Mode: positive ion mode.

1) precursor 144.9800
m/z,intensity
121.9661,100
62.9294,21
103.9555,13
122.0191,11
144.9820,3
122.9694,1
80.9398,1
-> Reads as inorganic or metal-containing ion. RT 2.2 min.

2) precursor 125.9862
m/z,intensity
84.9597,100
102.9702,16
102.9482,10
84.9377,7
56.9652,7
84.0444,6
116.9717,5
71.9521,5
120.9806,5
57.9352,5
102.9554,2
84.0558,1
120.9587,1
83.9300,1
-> Reads as inorganic or metal-containing ion. RT 2.2 min.

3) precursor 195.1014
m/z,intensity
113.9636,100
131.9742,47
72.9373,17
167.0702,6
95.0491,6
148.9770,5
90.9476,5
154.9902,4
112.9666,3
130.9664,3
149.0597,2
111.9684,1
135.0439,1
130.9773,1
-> Ion formula probably C11H15O3+. Some main peaks are unassigned, so the spectrum may be mixed. RT 2.4 min.

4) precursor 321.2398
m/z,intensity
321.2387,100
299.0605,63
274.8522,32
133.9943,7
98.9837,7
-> Reads as siloxane background ion. RT 2.5 min.

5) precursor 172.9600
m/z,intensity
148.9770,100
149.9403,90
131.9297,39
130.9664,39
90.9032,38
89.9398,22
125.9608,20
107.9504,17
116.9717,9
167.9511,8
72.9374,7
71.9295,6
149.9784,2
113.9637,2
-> Reads as inorganic or metal-containing ion. RT 2.4 min.

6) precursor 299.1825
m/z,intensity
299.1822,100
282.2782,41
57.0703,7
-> Ion formula C14H28NaO5+; adduct and structure open. Another ion of the same compound would help confirm this. RT 2.5 min.

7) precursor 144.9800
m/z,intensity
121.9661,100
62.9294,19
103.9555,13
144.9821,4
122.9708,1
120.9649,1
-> Reads as inorganic or metal-containing ion. A better scan would help confirm this. RT 2.5 min.

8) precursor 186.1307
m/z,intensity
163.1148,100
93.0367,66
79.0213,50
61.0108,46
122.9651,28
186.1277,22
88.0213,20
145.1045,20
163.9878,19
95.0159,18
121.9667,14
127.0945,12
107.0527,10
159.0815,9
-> Ion formula probably C10H20NS+. A better scan would help confirm this. RT 2.2 min.

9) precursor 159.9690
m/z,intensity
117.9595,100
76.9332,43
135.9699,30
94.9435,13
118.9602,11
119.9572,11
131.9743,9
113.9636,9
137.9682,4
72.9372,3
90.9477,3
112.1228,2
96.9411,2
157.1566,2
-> Reads as inorganic or metal-containing ion. RT 2.2 min.

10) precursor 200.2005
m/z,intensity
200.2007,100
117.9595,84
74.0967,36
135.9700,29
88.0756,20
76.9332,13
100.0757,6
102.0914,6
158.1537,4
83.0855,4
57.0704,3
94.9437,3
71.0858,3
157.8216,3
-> C12H26NO+; most likely C12H25NO as [M+H]+. No structure assigned. RT 2.5 min.

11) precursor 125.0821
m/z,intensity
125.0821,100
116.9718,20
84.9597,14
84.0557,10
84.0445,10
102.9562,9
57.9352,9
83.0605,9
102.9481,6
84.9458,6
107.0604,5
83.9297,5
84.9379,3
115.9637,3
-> Not annotated. RT 2.4 min.

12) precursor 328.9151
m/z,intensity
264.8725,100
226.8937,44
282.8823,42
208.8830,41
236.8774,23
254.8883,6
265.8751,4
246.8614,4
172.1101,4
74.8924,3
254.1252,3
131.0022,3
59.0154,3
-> Reads as inorganic or metal-containing ion. RT 2.2 min.

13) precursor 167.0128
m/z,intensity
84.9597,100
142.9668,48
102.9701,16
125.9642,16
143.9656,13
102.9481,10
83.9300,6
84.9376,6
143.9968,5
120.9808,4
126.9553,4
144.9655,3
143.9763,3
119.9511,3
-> Reads as inorganic or metal-containing ion. RT 2.1 min.

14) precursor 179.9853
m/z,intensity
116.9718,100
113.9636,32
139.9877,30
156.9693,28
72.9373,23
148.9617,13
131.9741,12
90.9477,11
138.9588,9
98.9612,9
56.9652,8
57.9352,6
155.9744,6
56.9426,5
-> Reads as iron adduct ion (FeC5H6N3O+). RT 2.3 min.

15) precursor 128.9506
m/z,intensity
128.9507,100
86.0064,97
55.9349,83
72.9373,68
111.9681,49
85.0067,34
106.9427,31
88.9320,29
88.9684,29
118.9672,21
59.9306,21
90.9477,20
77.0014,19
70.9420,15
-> Reads as inorganic or metal-containing ion. RT 2.4 min.

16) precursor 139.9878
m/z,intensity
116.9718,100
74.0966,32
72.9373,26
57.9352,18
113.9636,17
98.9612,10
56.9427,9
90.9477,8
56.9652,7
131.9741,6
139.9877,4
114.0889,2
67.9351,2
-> Reads as inorganic or metal-containing ion. RT 2.3 min.

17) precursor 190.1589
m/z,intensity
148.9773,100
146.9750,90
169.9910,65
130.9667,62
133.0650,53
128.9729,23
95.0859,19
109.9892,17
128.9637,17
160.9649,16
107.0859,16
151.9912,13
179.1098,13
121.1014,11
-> Ion formula C13H20N+; adduct and structure open. A better scan would help confirm this. Some main peaks are unassigned, so the spectrum may be mixed. RT 2.4 min.

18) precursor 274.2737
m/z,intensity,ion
274.2737,100,precursor
88.0758,11,C4H10NO+
106.0861,5,C4H12NO2+
57.0703,3,C4H9+
270.2589,3,
70.0654,3,C4H8N+
112.8716,2,
150.9567,2,
-> [M+H]+ of C16H35NO2; a weak lead is Lauryldiethanolamine, CCCCCCCCCCCCN(CCO)CCO or something close to it. RT 2.3 min.
Chance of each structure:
  Palmitic acid, CCCCCCCCCCCCCCCC(=O)O as [M+NH4]+: 0.30
  Lauryldiethanolamine, CCCCCCCCCCCCN(CCO)CCO as [M+H]+: 0.26
  none of these: 0.44

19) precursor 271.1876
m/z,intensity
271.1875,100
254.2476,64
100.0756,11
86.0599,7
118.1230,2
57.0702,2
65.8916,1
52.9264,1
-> Unassigned. RT 2.3 min.

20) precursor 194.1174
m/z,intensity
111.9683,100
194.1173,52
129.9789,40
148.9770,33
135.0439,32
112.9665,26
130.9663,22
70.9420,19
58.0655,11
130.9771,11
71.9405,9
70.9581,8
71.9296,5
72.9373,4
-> C11H16NO2+; most likely C11H16NO2 as [M]+. No structure assigned. Some main peaks are unassigned, so the spectrum may be mixed. RT 2.4 min.

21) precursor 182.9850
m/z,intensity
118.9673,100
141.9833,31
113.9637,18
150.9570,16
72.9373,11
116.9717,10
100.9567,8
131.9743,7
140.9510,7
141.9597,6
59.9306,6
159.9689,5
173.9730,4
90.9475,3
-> Reads as inorganic or metal-containing ion. RT 2.3 min.

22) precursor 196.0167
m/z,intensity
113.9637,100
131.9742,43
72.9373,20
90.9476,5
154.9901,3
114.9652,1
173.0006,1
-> Reads as inorganic or metal-containing ion. RT 2.2 min.

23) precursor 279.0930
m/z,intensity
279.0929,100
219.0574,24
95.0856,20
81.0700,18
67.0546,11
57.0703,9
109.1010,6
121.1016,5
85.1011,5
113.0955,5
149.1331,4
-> Ion formula C18H16OP+; adduct and structure open. RT 2.3 min.

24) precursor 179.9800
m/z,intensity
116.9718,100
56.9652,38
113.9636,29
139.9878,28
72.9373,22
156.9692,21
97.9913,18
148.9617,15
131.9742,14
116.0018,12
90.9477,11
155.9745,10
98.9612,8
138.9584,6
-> Reads as inorganic or metal-containing ion. RT 2.1 min.

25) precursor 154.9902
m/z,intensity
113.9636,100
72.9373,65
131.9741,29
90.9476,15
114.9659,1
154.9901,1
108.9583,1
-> Reads as inorganic or metal-containing ion. RT 2.3 min.

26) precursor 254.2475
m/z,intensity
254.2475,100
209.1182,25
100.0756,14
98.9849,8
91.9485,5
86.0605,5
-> Ion formula probably C16H32NO+. RT 2.4 min.

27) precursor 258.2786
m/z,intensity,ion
258.2788,100,precursor
58.0656,58,C3H8N+
111.2863,6,
223.5170,6,
94.0378,5,
168.6158,5,
130.3549,5,
-> Ion formula C16H36NO+; adduct and structure open. A better scan would help confirm this. RT 2.3 min.

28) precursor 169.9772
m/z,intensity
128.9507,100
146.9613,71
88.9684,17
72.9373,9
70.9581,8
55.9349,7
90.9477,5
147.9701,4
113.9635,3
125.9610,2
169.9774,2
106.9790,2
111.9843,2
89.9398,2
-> Reads as inorganic or metal-containing ion. RT 2.2 min.

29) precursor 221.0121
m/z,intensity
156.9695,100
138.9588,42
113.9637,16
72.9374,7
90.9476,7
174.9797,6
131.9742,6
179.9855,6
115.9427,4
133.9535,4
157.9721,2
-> Reads as inorganic or metal-containing ion. RT 2.4 min.

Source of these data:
Instrument: Q Exactive
Method: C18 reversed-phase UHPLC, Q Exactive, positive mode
Run type: blank
Project: SEED - Rat Cecum
Tags: SEED, CMI, rat, cecum
